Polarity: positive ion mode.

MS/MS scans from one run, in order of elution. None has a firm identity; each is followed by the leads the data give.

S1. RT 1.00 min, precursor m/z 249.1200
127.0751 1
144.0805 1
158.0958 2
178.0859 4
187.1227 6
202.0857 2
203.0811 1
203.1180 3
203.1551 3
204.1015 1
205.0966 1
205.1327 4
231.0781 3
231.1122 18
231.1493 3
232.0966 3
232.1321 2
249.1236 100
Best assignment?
Small ions: 127.0751 C7H11O2+.

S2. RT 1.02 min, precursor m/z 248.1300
130.0647 1 C9H8N+ (C5H10O3 lost)
153.0542 1 C8H9O3+ (C6H9N lost)
158.0594 1 C10H8NO+ (C4H10O2 lost)
159.0673 1 C10H9NO+•
167.0699 1 C9H11O3+ (C5H7N lost)
176.1060 1 C11H14NO+ (C3H4O2 lost)
185.0803 1
188.1062 1 C12H14NO+ (C2H4O2 lost)
195.0645 1
202.0850 3 C12H12NO2+ (C2H6O lost)
202.1215 2 C13H16NO+ (CH2O2 lost)
204.1146 1 C13H16O2+•
204.1382 1 C13H18NO+ (CO2 lost)
213.0743 2
218.0664 1
230.0813 1
230.1170 4 C14H16NO2+ (H2O lost)
248.1275 100 precursor
Annotation?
Ion C14H18NO3+, likely [M+H]+ of C14H17NO3; structure open.

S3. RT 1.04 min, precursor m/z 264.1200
134.0809 1 C5H12NO3+ (C9H6O lost)
144.0651 23 C6H10NO3+ (C8H8O lost)
160.1123 1 C11H14N+ (C3H4O4 lost)
176.1062 1 C11H14NO+ (C3H4O3 lost)
190.0704 3
200.1064 1 C13H14NO+ (CH2O2 + H2O lost)
202.1214 2 C13H16NO+ (CH2O3 lost)
204.1012 2 C12H14NO2+ (C2H4O2 lost)
205.0966 1
211.0959 1 C11H15O4+ (C3H3N lost)
218.1168 4 C13H16NO2+ (CH2O2 lost)
220.1308 2
228.1007 1 C14H14NO2+ (2 H2O lost)
229.0699 1
246.1105 8
246.1497 2
247.1071 1
264.1225 100 precursor
Identity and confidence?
Ion C14H18NO4+, likely [M+H]+ of C14H17NO4; structure open.
Structure candidates for C14H17NO4 [M+H]+, most likely first: 32% 2-morpholin-4-yl-4-oxo-4-phenylbutanoic acid, O=C(CC(C(=O)O)N1CCOCC1)c1ccccc1 | 68% something else
